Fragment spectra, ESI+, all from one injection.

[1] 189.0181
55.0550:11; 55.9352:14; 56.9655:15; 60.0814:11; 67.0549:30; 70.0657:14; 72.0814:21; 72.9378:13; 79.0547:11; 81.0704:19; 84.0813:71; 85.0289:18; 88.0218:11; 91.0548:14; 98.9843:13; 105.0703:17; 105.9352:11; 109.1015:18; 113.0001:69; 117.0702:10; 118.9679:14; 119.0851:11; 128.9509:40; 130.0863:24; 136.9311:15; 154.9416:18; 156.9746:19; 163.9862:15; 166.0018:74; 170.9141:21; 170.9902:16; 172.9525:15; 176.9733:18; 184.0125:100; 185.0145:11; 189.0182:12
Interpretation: By mass alone: 85.0289 C4H5O2+. Commonly read as 85.0289 (the acylcarnitine marker), though other structures fit. Formula: undetermined. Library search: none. It comes off at 0.3 min.

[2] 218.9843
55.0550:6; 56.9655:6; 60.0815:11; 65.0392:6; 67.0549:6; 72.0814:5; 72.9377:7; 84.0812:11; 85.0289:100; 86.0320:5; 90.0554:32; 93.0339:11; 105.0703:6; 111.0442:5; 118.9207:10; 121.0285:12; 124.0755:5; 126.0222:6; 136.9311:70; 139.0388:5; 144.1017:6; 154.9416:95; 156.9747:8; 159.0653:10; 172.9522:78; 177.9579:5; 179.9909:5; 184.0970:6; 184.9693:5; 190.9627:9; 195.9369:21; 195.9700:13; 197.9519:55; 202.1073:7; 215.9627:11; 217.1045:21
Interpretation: Likely inorganic or metal-containing ion. Estimated probability 0.80. It comes off at 0.3 min.

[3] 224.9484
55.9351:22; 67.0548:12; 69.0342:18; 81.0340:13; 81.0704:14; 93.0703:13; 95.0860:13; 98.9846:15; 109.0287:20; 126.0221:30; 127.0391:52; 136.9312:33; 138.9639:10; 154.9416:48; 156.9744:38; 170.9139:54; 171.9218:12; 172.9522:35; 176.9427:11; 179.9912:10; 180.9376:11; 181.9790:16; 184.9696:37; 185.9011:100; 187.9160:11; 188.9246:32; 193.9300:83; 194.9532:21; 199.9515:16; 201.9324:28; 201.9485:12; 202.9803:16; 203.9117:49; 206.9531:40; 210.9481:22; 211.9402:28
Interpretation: Likely inorganic or metal-containing ion. Estimated probability 0.80. It comes off at 0.3 min.

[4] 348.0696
70.0658:3; 81.0341:10 [C5H5O+]; 84.0449:3; 84.0813:5 [C5H10N+]; 85.0291:6 [C4H5O2+]; 97.0288:8 [C5H5O2+]; 98.9845:6 [H4O4P+]; 126.0223:5; 130.0863:1; 136.0618:100 [C5H6N5+]; 136.9312:5; 137.0659:6; 152.0567:28; 154.9417:9; 168.9570:1; 170.9137:9; 172.9520:4; 181.9786:2; 188.9249:5; 201.9338:5; 218.9299:4; 232.8692:5; 236.9407:16; 248.8848:2; 249.8722:2; 250.8801:30; 250.9560:2; 254.9520:6; 266.8945:3; 266.9333:3; 267.8831:12; 268.8905:43; 285.8959:3; 316.9066:4; 334.9188:6; 348.0671:16
Interpretation: Ion C10H15N5O7P+, likely [M+H]+ of C10H14N5O7P; structure open. This scan alone may not settle the call. Estimated probability 0.93. It comes off at 0.3 min.
Ranked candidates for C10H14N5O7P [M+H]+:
2'-Adenylic acid, Nc1ncnc2c1ncn2C1OC(CO)C(O)C1OP(=O)(O)O (0.42)
3'-AMP, Nc1ncnc2c1ncn2C1OC(CO)C(OP(=O)(O)O)C1O (0.17)
adenosine 5'-monophosphate, Nc1ncnc2c1ncn2C1OC(COP(=O)(O)O)C(O)C1O (0.03)
none of these (0.38)

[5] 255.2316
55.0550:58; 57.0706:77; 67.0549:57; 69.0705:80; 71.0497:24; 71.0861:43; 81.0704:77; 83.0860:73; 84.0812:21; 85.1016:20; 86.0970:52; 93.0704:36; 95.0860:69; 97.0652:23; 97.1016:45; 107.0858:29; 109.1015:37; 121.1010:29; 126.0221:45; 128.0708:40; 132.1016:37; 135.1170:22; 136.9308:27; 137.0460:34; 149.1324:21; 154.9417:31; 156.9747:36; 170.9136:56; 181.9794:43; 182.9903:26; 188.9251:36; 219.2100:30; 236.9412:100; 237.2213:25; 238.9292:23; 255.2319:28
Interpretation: Losses from the precursor: H2O to 237.2213. By mass alone: 109.1015 C8H13+, 97.1016 C7H13+, 97.0652 C6H9O+, 95.0860 C7H11+, 85.1016 C6H13+, 83.0860 C6H11+, 81.0704 C6H9+, 71.0861 C5H11+, 71.0497 C4H7O+, 69.0705 C5H9+, 67.0549 C5H7+, 57.0706 C4H9+, 55.0550 C4H7+. Formula: undetermined. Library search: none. It comes off at 0.3 min.

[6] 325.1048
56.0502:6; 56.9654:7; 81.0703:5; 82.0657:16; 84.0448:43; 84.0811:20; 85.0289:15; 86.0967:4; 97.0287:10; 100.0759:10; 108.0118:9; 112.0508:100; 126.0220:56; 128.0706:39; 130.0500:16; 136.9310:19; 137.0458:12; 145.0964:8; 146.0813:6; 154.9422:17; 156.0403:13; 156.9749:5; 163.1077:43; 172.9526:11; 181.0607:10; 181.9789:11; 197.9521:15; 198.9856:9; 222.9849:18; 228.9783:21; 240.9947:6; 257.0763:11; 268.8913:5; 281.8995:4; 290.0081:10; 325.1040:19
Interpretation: By mass alone: 163.1077 C6H15N2O3+, 146.0813 C6H12NO3+, 137.0458 C5H5N4O+, 130.0500 C5H8NO3+, 112.0508 C4H6N3O+, 100.0759 C5H10NO+, 97.0287 C5H5O2+, 85.0289 C4H5O2+, 84.0811 C5H10N+, 84.0448 C4H6NO+, 82.0657 C5H8N+, 81.0703 C6H9+, 56.0502 C3H6N+. Commonly read as 84.0811 (lysine or pipecolate immonium), 84.0448 (glutamate or glutamine fragment), though other structures fit. Formula: undetermined. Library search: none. It comes off at 0.3 min.

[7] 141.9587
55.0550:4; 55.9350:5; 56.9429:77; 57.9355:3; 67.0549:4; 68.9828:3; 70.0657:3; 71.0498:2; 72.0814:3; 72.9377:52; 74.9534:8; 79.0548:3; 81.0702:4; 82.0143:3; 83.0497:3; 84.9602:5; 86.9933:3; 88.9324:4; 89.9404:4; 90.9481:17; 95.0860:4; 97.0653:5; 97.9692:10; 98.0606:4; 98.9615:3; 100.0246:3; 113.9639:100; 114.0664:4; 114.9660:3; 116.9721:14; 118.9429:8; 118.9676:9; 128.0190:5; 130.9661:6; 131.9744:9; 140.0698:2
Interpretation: Likely inorganic or metal-containing ion. Estimated probability 0.80. It comes off at 0.3 min.

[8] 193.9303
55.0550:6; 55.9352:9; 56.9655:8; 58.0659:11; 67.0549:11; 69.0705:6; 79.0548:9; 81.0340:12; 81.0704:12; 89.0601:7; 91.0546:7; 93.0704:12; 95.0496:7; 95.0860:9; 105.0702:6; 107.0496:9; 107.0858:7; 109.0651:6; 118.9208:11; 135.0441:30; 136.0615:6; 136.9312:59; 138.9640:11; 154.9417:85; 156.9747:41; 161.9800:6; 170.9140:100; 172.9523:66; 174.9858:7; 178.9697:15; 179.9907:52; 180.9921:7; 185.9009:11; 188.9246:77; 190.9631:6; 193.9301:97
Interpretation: Likely iron adduct ion: FeC3H5NO3Cl+. This scan alone may not settle the call. Estimated probability 0.80. It comes off at 0.3 min.

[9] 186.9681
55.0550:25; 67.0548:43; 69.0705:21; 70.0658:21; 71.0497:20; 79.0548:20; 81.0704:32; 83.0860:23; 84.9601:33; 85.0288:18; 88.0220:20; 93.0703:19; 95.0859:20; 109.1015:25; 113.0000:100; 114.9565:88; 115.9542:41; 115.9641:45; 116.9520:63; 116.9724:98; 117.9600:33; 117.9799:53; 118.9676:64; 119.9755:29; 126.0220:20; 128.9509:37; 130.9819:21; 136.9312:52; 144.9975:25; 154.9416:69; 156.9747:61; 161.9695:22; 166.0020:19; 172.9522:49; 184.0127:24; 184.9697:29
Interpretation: Likely inorganic or metal-containing ion. Estimated probability 0.80. It comes off at 0.4 min.

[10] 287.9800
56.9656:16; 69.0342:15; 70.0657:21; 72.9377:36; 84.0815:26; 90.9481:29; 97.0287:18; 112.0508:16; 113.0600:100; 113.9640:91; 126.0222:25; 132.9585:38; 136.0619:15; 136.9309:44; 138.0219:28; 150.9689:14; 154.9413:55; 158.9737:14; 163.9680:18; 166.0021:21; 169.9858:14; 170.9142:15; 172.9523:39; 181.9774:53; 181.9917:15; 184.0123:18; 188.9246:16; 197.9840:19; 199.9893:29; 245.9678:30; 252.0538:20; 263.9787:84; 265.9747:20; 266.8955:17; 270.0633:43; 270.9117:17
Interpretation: Likely inorganic or metal-containing ion. Estimated probability 0.80. It comes off at 0.4 min.

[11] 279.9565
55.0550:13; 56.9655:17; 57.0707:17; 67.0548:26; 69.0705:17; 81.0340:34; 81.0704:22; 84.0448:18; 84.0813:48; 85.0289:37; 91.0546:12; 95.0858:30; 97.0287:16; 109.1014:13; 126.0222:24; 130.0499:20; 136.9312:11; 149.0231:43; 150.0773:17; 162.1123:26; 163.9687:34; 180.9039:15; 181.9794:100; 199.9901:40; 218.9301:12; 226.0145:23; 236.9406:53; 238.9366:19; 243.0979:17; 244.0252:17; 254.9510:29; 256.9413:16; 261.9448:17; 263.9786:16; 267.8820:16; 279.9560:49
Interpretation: Losses from the precursor: HPO3 to 199.9901, H3PO4 to 181.9794. By mass alone: 69.0705 C5H9+, 67.0548 C5H7+, 57.0707 C4H9+, 55.0550 C4H7+. Formula: undetermined. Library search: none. It comes off at 0.4 min.

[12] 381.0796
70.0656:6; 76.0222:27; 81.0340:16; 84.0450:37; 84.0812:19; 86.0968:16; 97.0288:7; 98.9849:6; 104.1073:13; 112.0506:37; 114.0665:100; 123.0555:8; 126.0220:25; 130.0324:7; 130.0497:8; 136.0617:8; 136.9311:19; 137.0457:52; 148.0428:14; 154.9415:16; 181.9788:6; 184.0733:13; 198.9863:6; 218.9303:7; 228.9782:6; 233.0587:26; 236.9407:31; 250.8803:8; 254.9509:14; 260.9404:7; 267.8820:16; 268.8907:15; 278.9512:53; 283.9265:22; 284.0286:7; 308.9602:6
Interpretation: Likely inorganic or metal-containing ion. This scan alone may not settle the call. Estimated probability 0.78. It comes off at 0.4 min.

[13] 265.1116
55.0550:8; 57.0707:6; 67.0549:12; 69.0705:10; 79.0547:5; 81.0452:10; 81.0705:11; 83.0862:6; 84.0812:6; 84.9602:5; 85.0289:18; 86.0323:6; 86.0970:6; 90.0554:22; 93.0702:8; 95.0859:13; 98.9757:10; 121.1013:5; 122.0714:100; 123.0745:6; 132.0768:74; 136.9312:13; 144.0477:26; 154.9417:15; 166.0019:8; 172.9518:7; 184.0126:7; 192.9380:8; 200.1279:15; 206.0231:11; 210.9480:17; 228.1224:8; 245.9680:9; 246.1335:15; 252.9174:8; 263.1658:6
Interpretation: Composition C12H17N4OS+; not identified further. It comes off at 0.4 min.

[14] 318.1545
60.0815:19 [C3H10N+]; 70.0658:7 [C4H8N+]; 83.0497:24 [C5H7O+]; 84.0449:23 [C4H6NO+]; 84.0812:12 [C5H10N+]; 85.0289:89 [C4H5O2+]; 86.0968:14 [C5H12N+]; 111.0442:41 [C6H7O2+]; 126.0220:16; 130.0502:8 [C5H8NO3+]; 136.0619:4; 136.9312:36; 137.0458:16 [C4H9O5+]; 154.9417:34; 169.9857:8; 172.9518:14; 178.9418:8; 181.9792:9; 195.9348:12; 196.9522:35; 197.9518:30; 204.0331:8; 214.9628:24; 236.9404:24; 238.9635:10; 252.9184:6; 254.9516:10; 256.9719:12; 276.9110:7; 277.9176:51; 290.9262:8; 295.9292:14; 300.1437:100 [C14H22NO6+ (H2O lost)]; 301.1472:17; 316.2118:8; 318.1554:12 [precursor]
Interpretation: Ion formula probably C14H24NO7+. Estimated probability 0.69. It comes off at 0.4 min.

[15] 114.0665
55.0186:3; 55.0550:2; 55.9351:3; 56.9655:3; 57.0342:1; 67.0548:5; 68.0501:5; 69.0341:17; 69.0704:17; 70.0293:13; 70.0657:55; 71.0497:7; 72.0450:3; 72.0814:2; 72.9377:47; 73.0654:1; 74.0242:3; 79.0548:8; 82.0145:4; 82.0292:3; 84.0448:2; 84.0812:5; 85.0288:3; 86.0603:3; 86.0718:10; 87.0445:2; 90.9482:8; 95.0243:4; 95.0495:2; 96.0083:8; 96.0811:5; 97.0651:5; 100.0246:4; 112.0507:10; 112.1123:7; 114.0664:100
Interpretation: Ion formula probably C4H8N3O+. This scan alone may not settle the call. It comes off at 0.4 min.

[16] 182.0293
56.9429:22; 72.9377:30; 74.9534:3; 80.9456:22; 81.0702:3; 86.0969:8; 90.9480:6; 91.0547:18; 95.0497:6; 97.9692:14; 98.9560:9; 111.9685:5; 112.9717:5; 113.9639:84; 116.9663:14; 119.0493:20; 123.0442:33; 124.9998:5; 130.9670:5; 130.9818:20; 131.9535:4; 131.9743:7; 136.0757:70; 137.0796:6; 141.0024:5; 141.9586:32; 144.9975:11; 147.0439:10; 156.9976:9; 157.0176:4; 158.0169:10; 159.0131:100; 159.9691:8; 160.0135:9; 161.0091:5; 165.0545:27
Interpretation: Likely inorganic or metal-containing ion. This scan alone may not settle the call. Estimated probability 0.78. It comes off at 0.4 min.

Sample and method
Source: Mus musculus
Instrument: Q Exactive
Preparation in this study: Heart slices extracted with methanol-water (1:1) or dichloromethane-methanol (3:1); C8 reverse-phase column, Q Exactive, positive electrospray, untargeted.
Run details: material: heart slices; extract: methanol-water (1:1); method: C8 column, positive mode, Q Exactive; latitude and longitude as deposited: 35.19 N, 97.44 W
Data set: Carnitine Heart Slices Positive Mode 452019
